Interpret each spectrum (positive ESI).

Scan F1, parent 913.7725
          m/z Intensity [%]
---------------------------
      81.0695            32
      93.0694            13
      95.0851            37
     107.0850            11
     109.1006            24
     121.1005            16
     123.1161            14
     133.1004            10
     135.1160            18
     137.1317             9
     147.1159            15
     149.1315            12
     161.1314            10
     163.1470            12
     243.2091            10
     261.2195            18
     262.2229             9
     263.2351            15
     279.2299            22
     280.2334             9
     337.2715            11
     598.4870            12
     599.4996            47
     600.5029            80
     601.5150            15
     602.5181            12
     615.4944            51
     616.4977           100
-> Best ion formula, uncertain: C57H102NO7+. Class: Glycerolipids. What was isolated is the M+1 isotope of that ion. Confidence 0.87. RT 13.8 min. Energy setting: 27.

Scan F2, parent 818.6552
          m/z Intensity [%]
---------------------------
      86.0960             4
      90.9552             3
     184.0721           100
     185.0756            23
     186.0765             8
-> [M+H]+ of PC 38:1, C46H90NO8P. What was isolated is the M+2 isotope of that ion. Confidence 0.92. RT 13.8 min. Energy setting: 27.

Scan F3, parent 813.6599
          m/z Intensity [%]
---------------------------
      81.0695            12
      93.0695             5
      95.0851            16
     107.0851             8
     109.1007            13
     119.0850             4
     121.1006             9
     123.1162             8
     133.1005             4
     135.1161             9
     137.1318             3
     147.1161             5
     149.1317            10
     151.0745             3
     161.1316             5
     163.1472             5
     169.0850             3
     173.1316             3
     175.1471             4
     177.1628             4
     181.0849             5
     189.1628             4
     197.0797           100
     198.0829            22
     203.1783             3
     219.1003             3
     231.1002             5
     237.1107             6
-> Low-mass fragments fit 163.1472 C12H19+, 149.1317 C11H17+, 147.1161 C11H15+, 135.1161 C10H15+, 123.1162 C9H15+, 121.1006 C9H13+, 109.1007 C8H13+, 107.0851 C8H11+, 95.0851 C7H11+, 81.0695 C6H9+. No confident formula. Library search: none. RT 13.8 min. Energy setting: 27.

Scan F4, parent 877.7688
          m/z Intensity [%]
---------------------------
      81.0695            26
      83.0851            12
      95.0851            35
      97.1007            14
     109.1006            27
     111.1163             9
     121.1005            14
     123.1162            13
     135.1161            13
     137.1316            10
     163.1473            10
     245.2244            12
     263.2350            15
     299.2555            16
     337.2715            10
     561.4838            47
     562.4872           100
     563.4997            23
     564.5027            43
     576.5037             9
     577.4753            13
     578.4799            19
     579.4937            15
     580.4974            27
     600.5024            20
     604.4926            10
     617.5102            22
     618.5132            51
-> Ion formula C54H102NO7+; adduct and structure open. Class: Glycerolipids. What was isolated is the M+1 isotope of that ion. Confidence 0.92. RT 13.8 min. Energy setting: 27.

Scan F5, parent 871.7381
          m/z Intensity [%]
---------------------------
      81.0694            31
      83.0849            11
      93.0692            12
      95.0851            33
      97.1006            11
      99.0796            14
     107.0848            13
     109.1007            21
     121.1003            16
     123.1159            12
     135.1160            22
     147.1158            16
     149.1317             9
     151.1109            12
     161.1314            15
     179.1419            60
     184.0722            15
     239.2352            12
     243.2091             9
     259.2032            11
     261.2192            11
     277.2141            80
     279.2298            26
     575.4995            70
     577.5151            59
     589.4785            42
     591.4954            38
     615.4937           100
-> Best ion formula, uncertain: C55H99O7+. RT 13.8 min. Energy setting: 27.
Assigned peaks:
- 615.4937: C39H67O5+
- 591.4954: C37H67O5+
- 589.4785: C37H65O5+
- 577.5151: C37H69O4+
- 575.4995: C37H67O4+
- 279.2298: C18H31O2+
- 277.2141: C18H29O2+
- 261.2192: C18H29O+
- 259.2032: C18H27O+
- 243.2091: C18H27+
- 239.2352: C16H31O+
- 184.0722: C9H12O4+•
- 179.1419: C12H19O+
- 161.1314: C12H17+
- 151.1109: C10H15O+
- 149.1317: C11H17+
- 147.1158: C11H15+
- 135.1160: C10H15+
- 123.1159: C9H15+
- 121.1003: C9H13+
- 109.1007: C8H13+
- 107.0848: C8H11+
- 99.0796: C6H11O+
- 97.1006: C7H13+
- 95.0851: C7H11+
- 93.0692: C7H9+
- 83.0849: C6H11+
- 81.0694: C6H9+

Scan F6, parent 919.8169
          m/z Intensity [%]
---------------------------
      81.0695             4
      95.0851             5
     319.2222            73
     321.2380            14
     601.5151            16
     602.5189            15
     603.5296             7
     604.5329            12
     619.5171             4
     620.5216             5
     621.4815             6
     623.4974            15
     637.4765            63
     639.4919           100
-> Best ion formula, uncertain: C57H108NO7+. What was isolated is the M+1 isotope of that ion. The spectrum may be mixed. RT 13.8 min. Energy setting: 27.

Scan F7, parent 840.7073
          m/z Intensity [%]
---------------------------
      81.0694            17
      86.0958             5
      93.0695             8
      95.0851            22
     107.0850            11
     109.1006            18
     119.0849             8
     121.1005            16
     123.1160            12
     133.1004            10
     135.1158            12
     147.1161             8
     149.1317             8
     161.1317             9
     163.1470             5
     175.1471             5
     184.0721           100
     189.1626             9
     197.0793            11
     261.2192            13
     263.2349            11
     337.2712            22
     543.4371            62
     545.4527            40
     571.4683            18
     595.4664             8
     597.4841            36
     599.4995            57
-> Low-mass fragments fit 163.1470 C12H19+, 161.1317 C12H17+, 149.1317 C11H17+, 147.1161 C11H15+, 135.1158 C10H15+, 133.1004 C10H13+, 123.1160 C9H15+, 121.1005 C9H13+, 119.0849 C9H11+, 109.1006 C8H13+, 107.0850 C8H11+, 95.0851 C7H11+, 93.0695 C7H9+, 86.0958 C5H12N+, 81.0694 C6H9+. No confident formula. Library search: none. The spectrum may be mixed. RT 13.8 min. Energy setting: 27.

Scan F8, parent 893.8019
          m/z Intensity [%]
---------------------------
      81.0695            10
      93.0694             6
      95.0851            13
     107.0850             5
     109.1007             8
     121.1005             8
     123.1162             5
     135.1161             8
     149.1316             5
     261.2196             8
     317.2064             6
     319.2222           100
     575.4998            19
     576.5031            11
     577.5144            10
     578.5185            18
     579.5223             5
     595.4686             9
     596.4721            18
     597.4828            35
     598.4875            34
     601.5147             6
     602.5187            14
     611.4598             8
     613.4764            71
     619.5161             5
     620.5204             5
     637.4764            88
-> Best ion formula, uncertain: C55H106NO7+. What was isolated is the M+1 isotope of that ion. The spectrum may be mixed. RT 13.9 min. Energy setting: 27.

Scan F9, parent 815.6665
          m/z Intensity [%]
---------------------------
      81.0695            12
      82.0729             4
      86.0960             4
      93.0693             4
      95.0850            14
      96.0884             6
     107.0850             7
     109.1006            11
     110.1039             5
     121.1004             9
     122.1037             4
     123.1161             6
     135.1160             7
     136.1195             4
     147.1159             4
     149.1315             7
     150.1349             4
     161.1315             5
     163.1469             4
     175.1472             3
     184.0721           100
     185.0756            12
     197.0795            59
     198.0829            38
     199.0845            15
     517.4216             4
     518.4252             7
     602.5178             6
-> A weak lead: PC O-38:3, C46H88NO7P, [M+NH4]+. Another ion of the same compound would help confirm this. Confidence 0.57. RT 13.9 min. Energy setting: 27.
Assigned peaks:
- 197.0795: C10H13O4+
- 184.0721: C5H15NO4P+
- 163.1469: C12H19+
- 161.1315: C12H17+
- 149.1315: C11H17+
- 135.1160: C10H15+
- 123.1161: C9H15+
- 121.1004: C9H13+
- 109.1006: C8H13+
- 107.0850: C8H11+
- 95.0850: C7H11+
- 93.0693: C7H9+
- 81.0695: C6H9+

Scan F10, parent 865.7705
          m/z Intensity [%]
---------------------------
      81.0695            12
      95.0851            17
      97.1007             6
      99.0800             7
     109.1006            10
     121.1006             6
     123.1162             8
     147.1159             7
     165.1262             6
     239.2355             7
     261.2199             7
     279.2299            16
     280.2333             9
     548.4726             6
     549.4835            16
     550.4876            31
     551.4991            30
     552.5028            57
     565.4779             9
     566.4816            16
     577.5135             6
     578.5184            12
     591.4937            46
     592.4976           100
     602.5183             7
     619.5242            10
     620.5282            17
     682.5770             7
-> Ion formula C53H102NO7+; adduct and structure open. What was isolated is the M+1 isotope of that ion. RT 13.9 min. Energy setting: 27.

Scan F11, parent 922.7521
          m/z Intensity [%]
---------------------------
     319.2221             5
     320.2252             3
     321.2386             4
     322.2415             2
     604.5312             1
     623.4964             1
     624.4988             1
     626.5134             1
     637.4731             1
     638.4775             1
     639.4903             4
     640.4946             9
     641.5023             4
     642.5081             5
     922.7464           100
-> Ion formula C57H102NaO7+; adduct and structure open. What was isolated is the M+1 isotope of that ion. RT 13.9 min. Energy setting: 27.

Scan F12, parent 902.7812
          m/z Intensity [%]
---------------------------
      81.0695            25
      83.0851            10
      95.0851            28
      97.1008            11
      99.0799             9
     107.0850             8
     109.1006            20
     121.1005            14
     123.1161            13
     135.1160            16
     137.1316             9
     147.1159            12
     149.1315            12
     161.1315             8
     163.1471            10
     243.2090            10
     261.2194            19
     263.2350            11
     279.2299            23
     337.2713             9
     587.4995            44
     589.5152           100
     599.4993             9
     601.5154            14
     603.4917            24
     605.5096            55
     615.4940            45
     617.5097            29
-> Best ion formula, uncertain: C56H104NO7+. RT 13.9 min. Energy setting: 27.
Assigned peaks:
- 617.5097: C39H69O5+
- 615.4940: C39H67O5+
- 605.5096: C38H69O5+
- 603.4917: C38H67O5+
- 601.5154: C39H69O4+
- 599.4993: C39H67O4+
- 589.5152: C38H69O4+
- 587.4995: C38H67O4+
- 337.2713: C21H37O3+
- 279.2299: C18H31O2+
- 263.2350: C18H31O+
- 261.2194: C18H29O+
- 243.2090: C18H27+
- 163.1471: C12H19+
- 161.1315: C12H17+
- 149.1315: C11H17+
- 147.1159: C11H15+
- 137.1316: C10H17+
- 135.1160: C10H15+
- 123.1161: C9H15+
- 121.1005: C9H13+
- 109.1006: C8H13+
- 107.0850: C8H11+
- 99.0799: C6H11O+
- 97.1008: C7H13+
- 95.0851: C7H11+
- 83.0851: C6H11+
- 81.0695: C6H9+

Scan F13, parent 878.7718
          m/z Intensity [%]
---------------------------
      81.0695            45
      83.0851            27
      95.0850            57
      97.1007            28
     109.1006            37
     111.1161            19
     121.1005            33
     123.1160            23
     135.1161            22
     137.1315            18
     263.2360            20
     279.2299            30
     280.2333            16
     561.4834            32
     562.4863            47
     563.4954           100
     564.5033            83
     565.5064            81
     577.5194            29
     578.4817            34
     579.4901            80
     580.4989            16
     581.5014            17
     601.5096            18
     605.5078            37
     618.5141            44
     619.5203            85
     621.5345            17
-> Best ion formula, uncertain: C54H102NO7+. Class: Glycerolipids. What was isolated is the M+2 isotope of that ion. Confidence 0.84. RT 13.9 min. Energy setting: 27.

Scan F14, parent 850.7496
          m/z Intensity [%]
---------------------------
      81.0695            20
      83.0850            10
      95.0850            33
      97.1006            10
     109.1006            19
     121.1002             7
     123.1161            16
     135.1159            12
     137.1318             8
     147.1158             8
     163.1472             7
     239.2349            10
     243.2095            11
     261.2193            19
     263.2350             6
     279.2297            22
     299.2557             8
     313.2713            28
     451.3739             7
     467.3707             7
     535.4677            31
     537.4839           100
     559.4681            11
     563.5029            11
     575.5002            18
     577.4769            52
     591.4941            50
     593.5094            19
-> Best ion formula, uncertain: C52H100NO7+. RT 13.9 min. Energy setting: 27.
Assigned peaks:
- 593.5094: C37H69O5+
- 591.4941: C37H67O5+
- 577.4769: C36H65O5+
- 575.5002: C37H67O4+
- 563.5029: C36H67O4+
- 537.4839: C34H65O4+
- 535.4677: C34H63O4+
- 467.3707: C28H51O5+
- 451.3739: C28H51O4+
- 313.2713: C19H37O3+
- 299.2557: C18H35O3+
- 279.2297: C18H31O2+
- 263.2350: C18H31O+
- 261.2193: C18H29O+
- 243.2095: C18H27+
- 239.2349: C16H31O+
- 163.1472: C12H19+
- 147.1158: C11H15+
- 137.1318: C10H17+
- 135.1159: C10H15+
- 123.1161: C9H15+
- 121.1002: C9H13+
- 109.1006: C8H13+
- 97.1006: C7H13+
- 95.0850: C7H11+
- 83.0850: C6H11+
- 81.0695: C6H9+

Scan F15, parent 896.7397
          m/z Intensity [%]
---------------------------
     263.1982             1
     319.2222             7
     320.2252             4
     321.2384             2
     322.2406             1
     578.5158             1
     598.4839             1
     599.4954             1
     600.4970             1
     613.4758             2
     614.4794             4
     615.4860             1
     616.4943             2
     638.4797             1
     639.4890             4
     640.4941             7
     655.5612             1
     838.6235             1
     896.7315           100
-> Best ion formula, uncertain: C55H100NaO7+. What was isolated is the M+1 isotope of that ion. RT 13.9 min. Energy setting: 27.

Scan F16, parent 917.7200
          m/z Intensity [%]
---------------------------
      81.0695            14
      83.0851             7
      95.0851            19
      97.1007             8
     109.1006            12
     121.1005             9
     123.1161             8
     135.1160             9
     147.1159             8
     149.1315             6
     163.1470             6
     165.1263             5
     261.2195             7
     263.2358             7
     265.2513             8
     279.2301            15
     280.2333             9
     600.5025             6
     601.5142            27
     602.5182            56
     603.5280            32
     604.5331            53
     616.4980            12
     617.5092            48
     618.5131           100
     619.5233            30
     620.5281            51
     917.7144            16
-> Best ion formula, uncertain: C57H98NaO7+. The spectrum may be mixed. RT 13.9 min. Energy setting: 27.
Assigned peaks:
- 917.7144: C57H98NaO7+ precursor
- 265.2513: C18H33O+
- 263.2358: C18H31O+
- 165.1263: C11H17O+
- 163.1470: C12H19+
- 149.1315: C11H17+
- 147.1159: C11H15+
- 135.1160: C10H15+
- 123.1161: C9H15+
- 121.1005: C9H13+
- 109.1006: C8H13+
- 97.1007: C7H13+
- 95.0851: C7H11+
- 83.0851: C6H11+
- 81.0695: C6H9+

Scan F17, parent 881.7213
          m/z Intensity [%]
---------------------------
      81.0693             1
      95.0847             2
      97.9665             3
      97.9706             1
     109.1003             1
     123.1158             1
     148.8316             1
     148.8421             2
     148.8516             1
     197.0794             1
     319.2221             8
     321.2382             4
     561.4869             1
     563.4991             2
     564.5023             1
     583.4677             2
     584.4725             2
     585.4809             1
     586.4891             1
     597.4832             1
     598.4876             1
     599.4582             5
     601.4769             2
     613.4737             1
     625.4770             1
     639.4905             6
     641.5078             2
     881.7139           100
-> Best ion formula, uncertain: C54H98NaO7+. RT 13.9 min. Energy setting: 27.
Assigned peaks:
- 881.7139: C54H98NaO7+ precursor
- 639.4905: C39H68NaO5+
- 625.4770: C38H66NaO5+
- 613.4737: C37H66NaO5+
- 599.4582: C36H64NaO5+
- 561.4869: C36H65O4+
- 319.2221: C18H32NaO3+
- 197.0794: C10H13O4+
- 123.1158: C9H15+
- 109.1003: C8H13+
- 95.0847: C7H11+
- 81.0693: C6H9+

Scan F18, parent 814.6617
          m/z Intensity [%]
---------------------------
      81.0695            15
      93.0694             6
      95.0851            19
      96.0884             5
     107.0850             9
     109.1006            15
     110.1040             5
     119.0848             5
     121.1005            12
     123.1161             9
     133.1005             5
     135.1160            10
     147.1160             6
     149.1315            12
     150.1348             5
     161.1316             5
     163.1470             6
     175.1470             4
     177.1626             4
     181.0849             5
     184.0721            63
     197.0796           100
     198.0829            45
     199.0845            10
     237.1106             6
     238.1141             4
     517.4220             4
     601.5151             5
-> Low-mass fragments fit 163.1470 C12H19+, 161.1316 C12H17+, 149.1315 C11H17+, 147.1160 C11H15+, 135.1160 C10H15+, 123.1161 C9H15+, 121.1005 C9H13+, 109.1006 C8H13+, 107.0850 C8H11+, 95.0851 C7H11+, 93.0694 C7H9+, 81.0695 C6H9+. No confident formula. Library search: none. RT 13.9 min. Energy setting: 27.

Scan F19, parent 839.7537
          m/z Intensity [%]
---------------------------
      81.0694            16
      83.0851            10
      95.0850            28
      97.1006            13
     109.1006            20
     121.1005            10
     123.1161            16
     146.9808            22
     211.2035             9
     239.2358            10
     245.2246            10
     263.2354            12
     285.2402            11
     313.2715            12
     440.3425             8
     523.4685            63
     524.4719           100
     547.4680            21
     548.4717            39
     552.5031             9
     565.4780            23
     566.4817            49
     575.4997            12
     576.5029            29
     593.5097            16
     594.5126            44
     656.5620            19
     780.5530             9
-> Ion formula C51H100NO7+; adduct and structure open. What was isolated is the M+1 isotope of that ion. The spectrum may be mixed. RT 13.9 min. Energy setting: 27.

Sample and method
Organism or sample type: Helicoverpa armigera
MS platform: Thermo Fusion Tribrid Orbitrap
Material: whole larvae
Time: mid response (12-24 h)
Method: positive mode
Treatment: artificial diet (control)
Medium: artificial diet
Sample metadata: sample source: Mid
Project: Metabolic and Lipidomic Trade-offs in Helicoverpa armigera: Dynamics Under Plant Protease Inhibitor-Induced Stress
